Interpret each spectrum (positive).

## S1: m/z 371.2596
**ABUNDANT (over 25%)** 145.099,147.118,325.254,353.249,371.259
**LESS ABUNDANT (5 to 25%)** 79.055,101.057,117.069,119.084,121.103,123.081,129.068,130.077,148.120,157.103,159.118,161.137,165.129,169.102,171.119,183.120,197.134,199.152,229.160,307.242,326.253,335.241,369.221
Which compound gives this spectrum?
Ion formula C24H35O3+; adduct and structure open. A better scan would help confirm this. Estimated probability 0.97. Eluted at 3.7 min.
Peaks: m/z 79.055 C6H7+ | m/z 123.081 C8H11O+ | m/z 130.077 C10H10+• | m/z 147.118 C11H15+ | m/z 165.129 C11H17O+ | m/z 169.102 C13H13+ | m/z 197.134 C15H17+ | m/z 229.160 C16H21O+ | m/z 307.242 C23H31+ | m/z 325.254 C23H33O+ | m/z 353.249 C24H33O2+ | m/z 371.259 C24H35O3+ (precursor)

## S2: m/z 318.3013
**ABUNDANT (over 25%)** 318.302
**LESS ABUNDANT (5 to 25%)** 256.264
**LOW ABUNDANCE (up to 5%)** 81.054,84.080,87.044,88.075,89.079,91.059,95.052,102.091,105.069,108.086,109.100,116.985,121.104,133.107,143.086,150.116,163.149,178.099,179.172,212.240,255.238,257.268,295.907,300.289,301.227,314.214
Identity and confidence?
Likely formula C18H39NO3 ([M+H]+, ion C18H40NO3+). Estimated probability 0.90. Eluted at 3.9 min.
Peaks: m/z 84.080 C5H10N+ | m/z 87.044 C4H7O2+ | m/z 88.075 C4H10NO+ | m/z 163.149 C12H19+ | m/z 256.264 C16H34NO+ | m/z 318.302 C18H40NO3+ (precursor)

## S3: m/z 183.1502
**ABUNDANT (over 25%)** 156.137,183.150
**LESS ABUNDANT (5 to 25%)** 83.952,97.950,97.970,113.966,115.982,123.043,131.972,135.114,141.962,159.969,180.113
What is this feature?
Best ion formula, uncertain: C10H19N2O+. A better scan would help confirm this. Eluted at 3.8 min.

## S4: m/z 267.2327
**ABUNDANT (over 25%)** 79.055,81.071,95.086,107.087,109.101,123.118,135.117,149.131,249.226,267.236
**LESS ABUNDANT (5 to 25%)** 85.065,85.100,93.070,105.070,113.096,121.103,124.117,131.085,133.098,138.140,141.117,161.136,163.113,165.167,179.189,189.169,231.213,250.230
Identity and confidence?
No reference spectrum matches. Formula: undetermined. Low-mass fragments fit 135.117 C10H15+, 109.101 C8H13+, 107.087 C8H11+, 95.086 C7H11+, 93.070 C7H9+, 85.065 C5H9O+, 79.055 C6H7+. Eluted at 3.8 min.

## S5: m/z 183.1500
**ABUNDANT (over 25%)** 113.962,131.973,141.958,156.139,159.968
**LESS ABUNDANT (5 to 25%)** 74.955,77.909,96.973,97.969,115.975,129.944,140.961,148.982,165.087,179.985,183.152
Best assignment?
Likely formula C10H18N2O ([M+H]+, ion C10H19N2O+). Some main peaks are unassigned, so the spectrum may be mixed. Eluted at 3.7 min.

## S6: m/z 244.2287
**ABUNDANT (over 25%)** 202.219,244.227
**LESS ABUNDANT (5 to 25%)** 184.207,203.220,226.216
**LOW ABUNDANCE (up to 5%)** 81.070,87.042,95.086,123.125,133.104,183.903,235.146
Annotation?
Best ion formula, uncertain: C14H30NO2+. A better scan would help confirm this. Eluted at 3.8 min.

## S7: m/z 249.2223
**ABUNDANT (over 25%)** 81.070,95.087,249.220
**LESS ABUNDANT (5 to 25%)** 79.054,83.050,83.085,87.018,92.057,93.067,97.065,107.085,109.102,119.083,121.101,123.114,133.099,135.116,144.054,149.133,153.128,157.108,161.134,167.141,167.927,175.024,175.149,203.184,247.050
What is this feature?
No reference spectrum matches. Formula: undetermined. Low-mass fragments fit 153.128 C10H17O+, 149.133 C11H17+, 109.102 C8H13+, 83.085 C6H11+, 83.050 C5H7O+, 81.070 C6H9+, 79.054 C6H7+. Eluted at 3.8 min.

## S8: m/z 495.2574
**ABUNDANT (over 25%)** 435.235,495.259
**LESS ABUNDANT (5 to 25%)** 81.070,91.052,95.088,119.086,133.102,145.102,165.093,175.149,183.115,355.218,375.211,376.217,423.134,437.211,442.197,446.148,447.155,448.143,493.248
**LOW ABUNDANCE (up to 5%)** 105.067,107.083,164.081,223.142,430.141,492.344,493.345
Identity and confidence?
Best ion formula, uncertain: C24H40NaO9+. Eluted at 3.7 min.

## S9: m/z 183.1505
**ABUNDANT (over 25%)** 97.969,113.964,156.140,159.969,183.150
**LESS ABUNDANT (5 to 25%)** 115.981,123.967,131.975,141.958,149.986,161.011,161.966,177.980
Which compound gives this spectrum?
Ion formula C10H19N2O+; adduct and structure open. A better scan would help confirm this. Some main peaks are unassigned, so the spectrum may be mixed. Eluted at 3.7 min.

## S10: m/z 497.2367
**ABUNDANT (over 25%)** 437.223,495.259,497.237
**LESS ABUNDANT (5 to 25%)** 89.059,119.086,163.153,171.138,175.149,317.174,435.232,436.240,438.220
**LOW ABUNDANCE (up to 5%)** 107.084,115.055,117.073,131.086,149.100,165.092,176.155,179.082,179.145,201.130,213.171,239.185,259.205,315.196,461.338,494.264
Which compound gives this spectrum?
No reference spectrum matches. Formula: undetermined. Low-mass fragments fit 131.086 C10H11+, 119.086 C9H11+, 115.055 C9H7+. Eluted at 3.8 min.

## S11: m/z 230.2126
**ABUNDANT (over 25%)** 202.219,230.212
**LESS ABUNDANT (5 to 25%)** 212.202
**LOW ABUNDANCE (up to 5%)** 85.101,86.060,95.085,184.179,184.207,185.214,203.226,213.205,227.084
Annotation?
Ion formula C13H28NO2+; adduct and structure open. A better scan would help confirm this. Eluted at 3.7 min.

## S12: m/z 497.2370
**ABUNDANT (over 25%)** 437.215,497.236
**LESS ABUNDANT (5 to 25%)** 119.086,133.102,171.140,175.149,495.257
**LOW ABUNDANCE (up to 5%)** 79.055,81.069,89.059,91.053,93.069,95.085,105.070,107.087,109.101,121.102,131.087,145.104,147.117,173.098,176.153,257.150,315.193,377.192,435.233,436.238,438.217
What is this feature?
Best ion formula, uncertain: C23H38NaO10+. Estimated probability 0.68. Eluted at 3.7 min.
Peaks: m/z 79.055 C6H7+ | m/z 81.069 C6H9+ | m/z 89.059 C4H9O2+ | m/z 95.085 C7H11+ | m/z 105.070 C8H9+ | m/z 107.087 C8H11+ | m/z 109.101 C8H13+ | m/z 119.086 C9H11+ | m/z 121.102 C9H13+ | m/z 133.102 C10H13+ | m/z 147.117 C11H15+ | m/z 175.149 C13H19+ | m/z 437.215 C21H34NaO8+ | m/z 497.236 C23H38NaO10+ (precursor)

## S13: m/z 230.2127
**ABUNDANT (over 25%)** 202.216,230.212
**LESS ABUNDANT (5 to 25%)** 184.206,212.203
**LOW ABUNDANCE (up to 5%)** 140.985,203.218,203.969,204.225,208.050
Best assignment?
Likely formula C13H27NO2 ([M+H]+, ion C13H28NO2+). A better scan would help confirm this. Estimated probability 0.89. Eluted at 3.7 min.
Peaks: m/z 184.206 C12H26N+ | m/z 202.216 C12H28NO+ | m/z 230.212 C13H28NO2+ (precursor)

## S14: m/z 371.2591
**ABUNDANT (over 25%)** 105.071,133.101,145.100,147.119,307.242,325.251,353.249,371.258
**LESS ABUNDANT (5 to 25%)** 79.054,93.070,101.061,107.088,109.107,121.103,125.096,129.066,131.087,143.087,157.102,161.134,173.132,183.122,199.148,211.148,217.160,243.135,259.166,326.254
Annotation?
Ion formula C24H35O3+; adduct and structure open. A better scan would help confirm this. Eluted at 3.7 min.

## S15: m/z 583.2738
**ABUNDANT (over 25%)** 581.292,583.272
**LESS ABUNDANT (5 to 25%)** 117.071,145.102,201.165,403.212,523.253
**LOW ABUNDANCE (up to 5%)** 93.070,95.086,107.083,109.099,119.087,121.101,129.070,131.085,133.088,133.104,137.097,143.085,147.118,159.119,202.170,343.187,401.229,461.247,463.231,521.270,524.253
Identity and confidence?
Best ion formula, uncertain: C27H44NaO12+. A better scan would help confirm this. Eluted at 3.9 min.

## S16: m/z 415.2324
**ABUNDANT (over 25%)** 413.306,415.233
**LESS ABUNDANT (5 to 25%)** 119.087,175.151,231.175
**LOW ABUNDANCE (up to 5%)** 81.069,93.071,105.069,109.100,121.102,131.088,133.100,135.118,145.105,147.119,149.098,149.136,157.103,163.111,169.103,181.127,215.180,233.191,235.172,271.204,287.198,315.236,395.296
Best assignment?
Best ion formula, uncertain: C21H35O8+. A better scan would help confirm this. Eluted at 3.8 min.

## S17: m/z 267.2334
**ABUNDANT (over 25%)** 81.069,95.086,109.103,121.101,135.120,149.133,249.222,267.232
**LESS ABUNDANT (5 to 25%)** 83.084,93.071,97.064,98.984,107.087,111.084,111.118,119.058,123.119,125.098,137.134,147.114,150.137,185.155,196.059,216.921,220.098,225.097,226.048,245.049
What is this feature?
Best ion formula, uncertain: C17H31O2+. This ion alone may not settle the call. Estimated probability 0.73. Eluted at 3.8 min.
Peaks: m/z 81.069 C6H9+ | m/z 93.071 C7H9+ | m/z 95.086 C7H11+ | m/z 97.064 C6H9O+ | m/z 121.101 C9H13+ | m/z 149.133 C11H17+ | m/z 249.222 C17H29O+ | m/z 267.232 C17H31O2+ (precursor)

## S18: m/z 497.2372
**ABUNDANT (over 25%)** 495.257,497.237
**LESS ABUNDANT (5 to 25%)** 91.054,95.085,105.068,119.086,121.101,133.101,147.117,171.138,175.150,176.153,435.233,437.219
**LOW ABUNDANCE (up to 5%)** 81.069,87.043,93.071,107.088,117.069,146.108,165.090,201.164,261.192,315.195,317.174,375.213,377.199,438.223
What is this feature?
Best ion formula, uncertain: C23H38NaO10+. Estimated probability 0.68. Eluted at 3.8 min.
Peaks: m/z 81.069 C6H9+ | m/z 91.054 C7H7+ | m/z 93.071 C7H9+ | m/z 95.085 C7H11+ | m/z 119.086 C9H11+ | m/z 121.101 C9H13+ | m/z 133.101 C10H13+ | m/z 147.117 C11H15+ | m/z 165.090 C8H14NaO2+ | m/z 171.138 C10H19O2+ | m/z 201.164 C15H21+ | m/z 315.195 C18H28NaO3+ | m/z 317.174 C17H26NaO4+ | m/z 437.219 C23H33O8+ | m/z 497.237 C23H38NaO10+ (precursor)

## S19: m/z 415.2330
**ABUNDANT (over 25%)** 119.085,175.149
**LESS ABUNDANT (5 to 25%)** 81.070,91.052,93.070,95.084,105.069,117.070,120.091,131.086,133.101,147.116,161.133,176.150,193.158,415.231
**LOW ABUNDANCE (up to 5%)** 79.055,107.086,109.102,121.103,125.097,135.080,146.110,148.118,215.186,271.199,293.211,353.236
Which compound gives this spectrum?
Likely formula C21H34O8 ([M+H]+, ion C21H35O8+). Estimated probability 0.88. Eluted at 3.8 min.
Peaks: m/z 79.055 C6H7+ | m/z 81.070 C6H9+ | m/z 93.070 C7H9+ | m/z 105.069 C8H9+ | m/z 107.086 C8H11+ | m/z 117.070 C9H9+ | m/z 119.085 C9H11+ | m/z 125.097 C8H13O+ | m/z 131.086 C10H11+ | m/z 133.101 C10H13+ | m/z 135.080 C9H11O+ | m/z 161.133 C12H17+ | m/z 175.149 C13H19+ | m/z 415.231 C21H35O8+ (precursor)
Ranked candidates for C21H34O8 [M+H]+: CC(=O)OC(C)C=CC1=C(C)CC(OC2OC(CO)C(O)C(O)C2O)CC1(C)C (in silico) 0.11 | something else 0.89

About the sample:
Species: Homo sapiens
Acquired on: maXis
Study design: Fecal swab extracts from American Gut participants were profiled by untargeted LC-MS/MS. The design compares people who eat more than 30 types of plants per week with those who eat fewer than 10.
This injection: extract: 90% ethanol-water; material: feces (swab extract)
Project: AMG Veg 500 09222016
MassIVE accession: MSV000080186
